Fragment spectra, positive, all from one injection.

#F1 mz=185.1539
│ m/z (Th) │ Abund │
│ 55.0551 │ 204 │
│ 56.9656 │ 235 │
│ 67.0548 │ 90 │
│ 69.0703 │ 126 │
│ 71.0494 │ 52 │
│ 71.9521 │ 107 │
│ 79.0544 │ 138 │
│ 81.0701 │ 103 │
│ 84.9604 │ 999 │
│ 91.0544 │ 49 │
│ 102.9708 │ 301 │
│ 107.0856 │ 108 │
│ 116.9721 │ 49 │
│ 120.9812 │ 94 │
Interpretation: Likely formula C11H20O2 ([M+H]+, ion C11H21O2+). Some main peaks are unassigned, so the spectrum may be mixed. Elutes at 4.2 min.

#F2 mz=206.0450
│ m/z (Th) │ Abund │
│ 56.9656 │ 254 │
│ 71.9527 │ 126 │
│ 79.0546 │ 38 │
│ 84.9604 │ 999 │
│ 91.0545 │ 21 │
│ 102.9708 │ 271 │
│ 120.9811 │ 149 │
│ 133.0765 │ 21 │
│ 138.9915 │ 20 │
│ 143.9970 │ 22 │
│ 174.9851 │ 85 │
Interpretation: Composition C10H8NO4+; not identified further. A better scan would help confirm this. Some main peaks are unassigned, so the spectrum may be mixed. Elutes at 4.3 min.

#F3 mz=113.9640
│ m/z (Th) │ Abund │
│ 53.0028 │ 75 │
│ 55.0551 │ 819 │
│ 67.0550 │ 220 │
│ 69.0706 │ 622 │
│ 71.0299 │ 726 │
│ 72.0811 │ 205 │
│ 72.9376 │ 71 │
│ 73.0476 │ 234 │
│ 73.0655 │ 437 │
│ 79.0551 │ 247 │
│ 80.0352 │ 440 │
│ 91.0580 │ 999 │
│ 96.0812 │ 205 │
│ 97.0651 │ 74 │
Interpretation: Unknown. Elutes at 4.1 min.

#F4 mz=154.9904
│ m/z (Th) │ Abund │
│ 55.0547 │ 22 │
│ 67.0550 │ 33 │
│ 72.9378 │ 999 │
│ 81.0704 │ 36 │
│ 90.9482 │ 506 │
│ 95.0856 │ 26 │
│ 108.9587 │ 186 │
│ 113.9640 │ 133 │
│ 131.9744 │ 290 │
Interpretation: Likely inorganic or metal-containing ion. Confidence 0.80. Elutes at 4.3 min.

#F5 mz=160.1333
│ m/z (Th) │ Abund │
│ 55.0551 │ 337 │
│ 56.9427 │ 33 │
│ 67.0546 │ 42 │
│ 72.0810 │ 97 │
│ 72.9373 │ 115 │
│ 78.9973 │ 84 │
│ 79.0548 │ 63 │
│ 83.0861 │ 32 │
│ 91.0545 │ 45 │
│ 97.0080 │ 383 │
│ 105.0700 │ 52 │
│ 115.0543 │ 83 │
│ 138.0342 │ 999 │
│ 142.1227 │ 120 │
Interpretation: Composition C8H18NO2+; not identified further. Some main peaks are unassigned, so the spectrum may be mixed. Elutes at 4.4 min.

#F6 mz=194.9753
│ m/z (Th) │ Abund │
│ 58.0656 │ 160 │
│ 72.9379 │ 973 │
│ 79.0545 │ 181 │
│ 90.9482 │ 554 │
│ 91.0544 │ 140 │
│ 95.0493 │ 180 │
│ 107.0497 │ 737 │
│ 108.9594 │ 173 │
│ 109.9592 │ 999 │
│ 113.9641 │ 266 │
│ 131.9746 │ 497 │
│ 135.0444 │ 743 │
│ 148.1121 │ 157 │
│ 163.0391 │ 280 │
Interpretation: No annotation. Elutes at 4.3 min.

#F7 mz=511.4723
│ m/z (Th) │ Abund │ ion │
│ 50.0365 │ 42 │  │
│ 53.0028 │ 59 │ C3HO+ │
│ 55.0547 │ 412 │ C4H7+ │
│ 56.0384 │ 39 │  │
│ 57.0707 │ 999 │ C4H9+ │
│ 59.0497 │ 58 │ C3H7O+ │
│ 71.0863 │ 372 │ C5H11+ │
│ 83.0493 │ 99 │ C5H7O+ │
│ 85.1017 │ 179 │ C6H13+ │
│ 101.0600 │ 86 │ C5H9O2+ │
│ 129.0548 │ 72 │ C6H9O3+ │
│ 456.1140 │ 52 │  │
Interpretation: Best ion formula, uncertain: C32H63O4+. Class: Fatty Acyls. Confidence 0.75. Elutes at 4.5 min.

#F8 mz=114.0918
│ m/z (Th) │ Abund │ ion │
│ 55.0551 │ 608 │ C4H7+ │
│ 67.0550 │ 145 │ C5H7+ │
│ 69.0707 │ 569 │ C5H9+ │
│ 71.0298 │ 663 │  │
│ 72.0816 │ 120 │ C4H10N+ │
│ 73.0472 │ 96 │  │
│ 73.0656 │ 318 │ C4H9O+ │
│ 79.0549 │ 150 │ C6H7+ │
│ 80.0351 │ 397 │  │
│ 91.0580 │ 672 │  │
│ 96.0813 │ 120 │ C6H10N+ │
│ 97.0651 │ 92 │ C6H9O+ │
│ 100.0247 │ 81 │  │
│ 114.0918 │ 999 │ precursor │
Interpretation: Composition C6H12NO+; not identified further. Confidence 0.99. Elutes at 4.4 min.

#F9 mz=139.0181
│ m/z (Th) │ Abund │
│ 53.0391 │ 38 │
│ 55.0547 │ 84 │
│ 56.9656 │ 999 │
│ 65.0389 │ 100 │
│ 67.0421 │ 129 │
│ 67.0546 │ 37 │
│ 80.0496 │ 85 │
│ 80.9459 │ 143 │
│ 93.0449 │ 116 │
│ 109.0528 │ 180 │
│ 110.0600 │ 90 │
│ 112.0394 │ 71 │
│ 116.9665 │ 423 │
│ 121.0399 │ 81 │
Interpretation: Fragments with one fitting formula: 93.0449 C5H5N2+, 65.0389 C5H5+, 55.0547 C4H7+. Elutes at 4.1 min.

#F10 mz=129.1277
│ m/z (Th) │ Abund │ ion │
│ 55.0551 │ 617 │ C4H7+ │
│ 57.0703 │ 133 │ C4H9+ │
│ 59.0496 │ 129 │ C3H7O+ │
│ 69.0707 │ 625 │ C5H9+ │
│ 71.0499 │ 322 │ C4H7O+ │
│ 73.0657 │ 179 │ C4H9O+ │
│ 78.9973 │ 145 │  │
│ 83.0863 │ 168 │ C6H11+ │
│ 84.0447 │ 122 │  │
│ 86.0065 │ 115 │  │
│ 86.0967 │ 83 │  │
│ 97.0082 │ 999 │  │
│ 112.1002 │ 81 │  │
│ 120.0238 │ 101 │  │
Interpretation: Likely formula C8H16O ([M+H]+, ion C8H17O+). Class: Organooxygen compounds. Confidence 0.95. Elutes at 4.2 min.
Ranked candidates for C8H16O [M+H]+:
  CC(C)=CCCC(C)O (0.15)
  2-Ethylhexanal, CCCCC(C=O)CC (0.11)
  1-Octen-3-ol, C=CC(O)CCCCC (0.11)
  3,5-dimethylhex-1-en-3-ol, C=CC(C)(O)CC(C)C (0.05)
  something else (0.58)

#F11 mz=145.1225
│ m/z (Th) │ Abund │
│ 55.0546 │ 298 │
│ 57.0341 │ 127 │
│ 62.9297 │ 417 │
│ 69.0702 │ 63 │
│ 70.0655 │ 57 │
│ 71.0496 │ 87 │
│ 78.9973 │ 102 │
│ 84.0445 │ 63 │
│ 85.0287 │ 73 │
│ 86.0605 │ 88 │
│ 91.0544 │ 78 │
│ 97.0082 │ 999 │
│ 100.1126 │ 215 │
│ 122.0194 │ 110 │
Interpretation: Likely formula C8H16O2 ([M+H]+, ion C8H17O2+). Some main peaks are unassigned, so the spectrum may be mixed. Elutes at 4.1 min.

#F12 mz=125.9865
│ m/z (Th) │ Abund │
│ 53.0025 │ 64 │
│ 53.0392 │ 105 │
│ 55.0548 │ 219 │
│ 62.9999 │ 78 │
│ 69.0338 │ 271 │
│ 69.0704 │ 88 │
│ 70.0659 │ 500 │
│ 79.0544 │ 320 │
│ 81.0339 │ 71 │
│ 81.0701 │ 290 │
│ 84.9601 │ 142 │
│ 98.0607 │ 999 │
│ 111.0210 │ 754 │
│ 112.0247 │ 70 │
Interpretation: No confident match or formula. Elutes at 4.3 min.

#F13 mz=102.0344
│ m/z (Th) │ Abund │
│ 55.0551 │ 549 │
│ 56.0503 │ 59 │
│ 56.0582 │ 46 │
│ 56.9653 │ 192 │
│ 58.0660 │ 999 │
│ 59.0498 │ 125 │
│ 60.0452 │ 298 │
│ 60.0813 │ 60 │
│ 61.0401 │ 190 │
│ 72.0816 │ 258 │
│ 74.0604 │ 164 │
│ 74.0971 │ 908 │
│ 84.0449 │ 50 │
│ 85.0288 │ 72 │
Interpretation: No confident match or formula. Elutes at 4.2 min.

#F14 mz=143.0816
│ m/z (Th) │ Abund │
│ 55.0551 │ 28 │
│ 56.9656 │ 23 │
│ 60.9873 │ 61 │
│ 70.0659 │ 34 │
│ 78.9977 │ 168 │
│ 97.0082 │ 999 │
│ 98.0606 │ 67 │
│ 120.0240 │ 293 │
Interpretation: Best ion formula, uncertain: C6H11N2O2+. Some main peaks are unassigned, so the spectrum may be mixed. Elutes at 4.2 min.

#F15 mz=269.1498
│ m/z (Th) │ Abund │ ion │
│ 55.0547 │ 246 │ C4H7+ │
│ 67.0547 │ 138 │ C5H7+ │
│ 69.0704 │ 102 │ C5H9+ │
│ 70.0654 │ 250 │ C4H8N+ │
│ 79.0550 │ 71 │ C6H7+ │
│ 81.0700 │ 96 │ C6H9+ │
│ 87.0441 │ 333 │ C4H7O2+ │
│ 91.0548 │ 71 │ C7H7+ │
│ 93.0702 │ 110 │ C7H9+ │
│ 95.0857 │ 235 │ C7H11+ │
│ 97.0767 │ 999 │ C5H9N2+ │
│ 107.0862 │ 68 │ C8H11+ │
│ 183.1133 │ 267 │ C9H15N2O2+ │
│ 269.1501 │ 386 │ precursor │
Interpretation: Best ion formula, uncertain: C13H21N2O4+. The call may need more than this one scan. Confidence 0.63. Elutes at 4.2 min.

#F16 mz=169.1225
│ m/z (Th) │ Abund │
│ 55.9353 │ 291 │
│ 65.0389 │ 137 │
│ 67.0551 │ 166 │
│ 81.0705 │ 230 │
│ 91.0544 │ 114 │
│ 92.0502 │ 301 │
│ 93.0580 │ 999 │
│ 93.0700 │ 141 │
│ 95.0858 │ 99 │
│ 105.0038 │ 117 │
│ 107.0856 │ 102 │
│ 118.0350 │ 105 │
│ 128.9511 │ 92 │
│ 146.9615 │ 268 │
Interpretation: Likely formula C10H16O2 ([M+H]+, ion C10H17O2+). Some main peaks are unassigned, so the spectrum may be mixed. Elutes at 4.2 min.

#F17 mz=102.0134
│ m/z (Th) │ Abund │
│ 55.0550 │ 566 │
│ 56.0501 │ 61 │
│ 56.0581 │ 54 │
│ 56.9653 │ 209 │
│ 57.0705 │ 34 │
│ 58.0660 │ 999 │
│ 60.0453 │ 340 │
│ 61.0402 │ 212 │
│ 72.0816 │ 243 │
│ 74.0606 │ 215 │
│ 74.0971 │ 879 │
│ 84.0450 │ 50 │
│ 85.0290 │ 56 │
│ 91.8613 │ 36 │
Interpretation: No annotation. Elutes at 4.1 min.

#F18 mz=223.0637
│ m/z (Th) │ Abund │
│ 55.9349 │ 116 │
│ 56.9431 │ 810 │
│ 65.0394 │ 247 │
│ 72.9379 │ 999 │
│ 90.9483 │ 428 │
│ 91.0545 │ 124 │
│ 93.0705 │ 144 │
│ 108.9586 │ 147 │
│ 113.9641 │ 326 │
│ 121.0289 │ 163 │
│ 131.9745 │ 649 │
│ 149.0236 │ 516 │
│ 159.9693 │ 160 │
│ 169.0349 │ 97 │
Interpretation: Reads as iron adduct ion (FeC8H15N4+). Confidence 0.82. Elutes at 4.2 min.

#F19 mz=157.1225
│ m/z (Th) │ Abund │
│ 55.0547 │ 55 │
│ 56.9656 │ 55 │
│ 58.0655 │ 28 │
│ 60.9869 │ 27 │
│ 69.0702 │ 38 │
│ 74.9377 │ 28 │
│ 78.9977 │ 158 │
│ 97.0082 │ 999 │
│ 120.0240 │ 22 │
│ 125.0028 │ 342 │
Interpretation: Best ion formula, uncertain: C9H17O2+. Some main peaks are unassigned, so the spectrum may be mixed. Elutes at 4.1 min.

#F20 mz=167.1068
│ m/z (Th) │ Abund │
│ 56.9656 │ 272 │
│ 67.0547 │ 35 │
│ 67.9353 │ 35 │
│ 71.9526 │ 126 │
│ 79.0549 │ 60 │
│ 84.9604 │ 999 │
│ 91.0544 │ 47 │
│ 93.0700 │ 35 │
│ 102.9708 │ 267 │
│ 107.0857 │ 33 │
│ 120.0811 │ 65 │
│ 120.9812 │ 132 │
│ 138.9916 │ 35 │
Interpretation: Best ion formula, uncertain: C10H15O2+. The call may need more than this one scan. Some main peaks are unassigned, so the spectrum may be mixed. Elutes at 4.5 min.

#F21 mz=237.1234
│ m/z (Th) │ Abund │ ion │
│ 53.0394 │ 234 │ C4H5+ │
│ 56.9654 │ 45 │  │
│ 67.0547 │ 84 │ C5H7+ │
│ 70.0659 │ 322 │ C4H8N+ │
│ 79.0545 │ 126 │ C6H7+ │
│ 81.0701 │ 44 │ C6H9+ │
│ 91.0547 │ 53 │ C7H7+ │
│ 93.0702 │ 46 │ C7H9+ │
│ 95.0498 │ 278 │ C6H7O+ │
│ 97.0080 │ 52 │  │
│ 105.0340 │ 999 │ C7H5O+ │
│ 105.0701 │ 35 │  │
│ 120.0240 │ 40 │  │
│ 149.0234 │ 36 │  │
Interpretation: Likely formula C12H16N2O3 ([M+H]+, ion C12H17N2O3+). Confidence 0.84. Elutes at 4.5 min.
Ranked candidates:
  n5-benzoylornithine, NC(CCCNC(=O)c1ccccc1)C(=O)O as [M+H]+ (0.21)
  Benzoyl proline, O=C(O)C1CCCN1C(=O)c1ccccc1 as [M+NH4]+ (0.16)
  5-amino-2-benzamidopentanoic acid, NCCCC(NC(=O)c1ccccc1)C(=O)O as [M+H]+ (0.04)
  something else (0.59)

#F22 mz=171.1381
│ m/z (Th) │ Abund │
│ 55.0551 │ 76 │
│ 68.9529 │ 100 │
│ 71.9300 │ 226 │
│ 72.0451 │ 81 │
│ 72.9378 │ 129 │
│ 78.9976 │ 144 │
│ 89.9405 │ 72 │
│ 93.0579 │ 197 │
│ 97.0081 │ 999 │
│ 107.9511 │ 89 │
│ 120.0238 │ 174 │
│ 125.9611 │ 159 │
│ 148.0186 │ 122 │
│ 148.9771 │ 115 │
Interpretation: Likely formula C10H18O2 ([M+H]+, ion C10H19O2+). Some main peaks are unassigned, so the spectrum may be mixed. Elutes at 4.1 min.

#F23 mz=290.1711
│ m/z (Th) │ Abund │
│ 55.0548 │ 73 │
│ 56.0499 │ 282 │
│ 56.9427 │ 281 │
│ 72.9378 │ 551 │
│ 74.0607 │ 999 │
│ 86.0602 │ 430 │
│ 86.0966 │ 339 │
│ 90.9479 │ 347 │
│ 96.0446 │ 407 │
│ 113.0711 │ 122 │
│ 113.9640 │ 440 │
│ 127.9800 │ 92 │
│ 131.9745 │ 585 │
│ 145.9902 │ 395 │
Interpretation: Likely formula C12H23N3O5 ([M+H]+, ion C12H24N3O5+). Some main peaks are unassigned, so the spectrum may be mixed. Elutes at 4.2 min.

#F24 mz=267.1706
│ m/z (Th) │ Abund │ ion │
│ 55.0548 │ 93 │ C4H7+ │
│ 67.0546 │ 230 │ C5H7+ │
│ 79.0545 │ 252 │ C6H7+ │
│ 81.0701 │ 320 │ C6H9+ │
│ 91.0545 │ 199 │ C7H7+ │
│ 94.0653 │ 299 │ C6H8N+ │
│ 95.0494 │ 100 │ C6H7O+ │
│ 95.0859 │ 104 │ C7H11+ │
│ 105.0704 │ 477 │ C8H9+ │
│ 107.0732 │ 157 │  │
│ 120.0810 │ 100 │ C8H10N+ │
│ 122.0968 │ 999 │ C8H12N+ │
│ 150.0914 │ 353 │ C9H12NO+ │
│ 182.1176 │ 688 │ C10H16NO2+ │
Interpretation: Likely formula C14H22N2O3 ([M+H]+, ion C14H23N2O3+). Confidence 0.74. Elutes at 4.1 min.

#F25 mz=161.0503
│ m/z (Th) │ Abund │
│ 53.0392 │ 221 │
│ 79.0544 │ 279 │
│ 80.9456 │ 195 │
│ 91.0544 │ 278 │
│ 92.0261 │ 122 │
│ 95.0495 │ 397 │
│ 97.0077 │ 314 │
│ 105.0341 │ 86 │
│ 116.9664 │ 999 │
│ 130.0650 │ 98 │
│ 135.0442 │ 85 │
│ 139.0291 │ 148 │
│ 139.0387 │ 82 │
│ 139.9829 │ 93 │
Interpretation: No confident match or formula. Elutes at 4.2 min.

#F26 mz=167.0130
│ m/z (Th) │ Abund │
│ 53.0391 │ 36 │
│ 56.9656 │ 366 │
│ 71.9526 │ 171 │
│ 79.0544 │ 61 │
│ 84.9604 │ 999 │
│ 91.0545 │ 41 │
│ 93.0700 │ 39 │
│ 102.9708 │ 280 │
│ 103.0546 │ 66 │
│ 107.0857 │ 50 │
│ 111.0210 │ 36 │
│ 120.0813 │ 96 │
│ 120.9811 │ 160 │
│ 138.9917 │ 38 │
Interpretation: Reads as calcium adduct ion (CaC5H7N2O2+). Confidence 0.75. Elutes at 4.2 min.

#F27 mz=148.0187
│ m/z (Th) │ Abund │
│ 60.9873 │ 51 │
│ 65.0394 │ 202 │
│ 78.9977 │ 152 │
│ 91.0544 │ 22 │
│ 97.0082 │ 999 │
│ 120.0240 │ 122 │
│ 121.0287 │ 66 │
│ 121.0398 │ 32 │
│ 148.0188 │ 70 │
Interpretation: Best ion formula, uncertain: C11H2N+. Possibly formed in the source. Elutes at 4.2 min.

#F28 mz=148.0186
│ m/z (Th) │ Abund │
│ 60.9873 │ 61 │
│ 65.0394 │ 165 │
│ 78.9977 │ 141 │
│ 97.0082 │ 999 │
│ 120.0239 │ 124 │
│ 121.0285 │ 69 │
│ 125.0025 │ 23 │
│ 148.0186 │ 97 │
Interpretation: Best ion formula, uncertain: C11H2N+. Possibly formed in the source. Elutes at 4.5 min.

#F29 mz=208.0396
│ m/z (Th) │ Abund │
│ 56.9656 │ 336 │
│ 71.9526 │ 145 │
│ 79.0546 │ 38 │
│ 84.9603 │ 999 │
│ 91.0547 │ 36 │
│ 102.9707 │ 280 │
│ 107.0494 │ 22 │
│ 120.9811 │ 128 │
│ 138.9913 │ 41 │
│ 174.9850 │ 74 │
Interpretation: Likely inorganic or metal-containing ion. Confidence 0.80. Elutes at 4.1 min.

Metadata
MS platform: Thermo-Fisher Q-Orbitrap MS/MS
Preparation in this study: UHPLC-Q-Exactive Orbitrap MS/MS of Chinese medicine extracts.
Study: B metadata-massive datasets upload-2021-11-1
